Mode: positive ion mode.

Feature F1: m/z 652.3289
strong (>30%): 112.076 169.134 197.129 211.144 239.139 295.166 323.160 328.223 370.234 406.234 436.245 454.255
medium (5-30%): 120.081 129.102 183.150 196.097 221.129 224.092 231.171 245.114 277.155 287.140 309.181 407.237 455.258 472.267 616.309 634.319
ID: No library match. Candidate ion formulas, none certain: C28H50N3O14+ (94% of fragment height). Losses from the precursor: H2O to 634.319, 2 H2O to 616.309, C12H20O10 to 328.223. By mass alone: 169.134 C9H17N2O+, 112.076 C6H10NO+. Retention 2.8 min.

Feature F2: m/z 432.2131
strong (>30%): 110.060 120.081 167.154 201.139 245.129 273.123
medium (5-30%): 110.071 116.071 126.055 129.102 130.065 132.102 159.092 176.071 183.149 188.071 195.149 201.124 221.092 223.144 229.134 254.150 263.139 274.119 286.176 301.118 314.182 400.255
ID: Ion formula probably C22H30N3O6+. Retention 3.2 min.

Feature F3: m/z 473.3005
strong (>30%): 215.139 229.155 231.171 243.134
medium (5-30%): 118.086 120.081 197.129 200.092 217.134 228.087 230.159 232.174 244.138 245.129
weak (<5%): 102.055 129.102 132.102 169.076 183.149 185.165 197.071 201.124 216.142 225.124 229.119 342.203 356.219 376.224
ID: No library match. Candidate ion formulas, none certain: C27H41N2O5+ (85% of fragment height). By mass alone: 118.086 C5H12NO2+. Retention 3.6 min.

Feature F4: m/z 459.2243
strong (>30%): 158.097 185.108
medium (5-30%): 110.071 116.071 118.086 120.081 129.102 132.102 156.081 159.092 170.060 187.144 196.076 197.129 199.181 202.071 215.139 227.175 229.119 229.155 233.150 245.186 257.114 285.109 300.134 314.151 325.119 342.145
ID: Ion C23H31N4O6+, likely [M+H]+ of C23H30N4O6; structure open. This scan alone may not settle the call. Retention 3.3 min.

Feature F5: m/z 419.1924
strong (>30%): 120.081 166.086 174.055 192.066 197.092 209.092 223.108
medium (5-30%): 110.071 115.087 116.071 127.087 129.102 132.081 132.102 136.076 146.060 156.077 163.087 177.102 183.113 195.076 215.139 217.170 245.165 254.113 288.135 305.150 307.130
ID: Ion formula probably C20H27N4O6+. Another ion of the same compound would help confirm this. Retention 3.0 min.

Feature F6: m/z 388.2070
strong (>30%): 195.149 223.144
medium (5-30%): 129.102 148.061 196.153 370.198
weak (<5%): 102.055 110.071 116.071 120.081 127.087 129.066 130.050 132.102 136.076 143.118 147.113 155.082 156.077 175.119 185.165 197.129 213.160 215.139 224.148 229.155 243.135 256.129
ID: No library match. Candidate ion formulas, none certain: C17H30N3O7+ (92% of fragment height). By mass alone: 148.061 C5H10NO4+. Retention 1.8 min.

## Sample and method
Sample origin: Mycolicibacterium sp. BK598
Mass spectrometer: Q Exactive
Extract: methanol-water (1:1)
Method: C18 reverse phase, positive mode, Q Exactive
Strain: Mycolicibacterium sp. BK598
Medium: R2A
Material: culture supernatant
Title: Populus trees 153 microbial isolates
Accession: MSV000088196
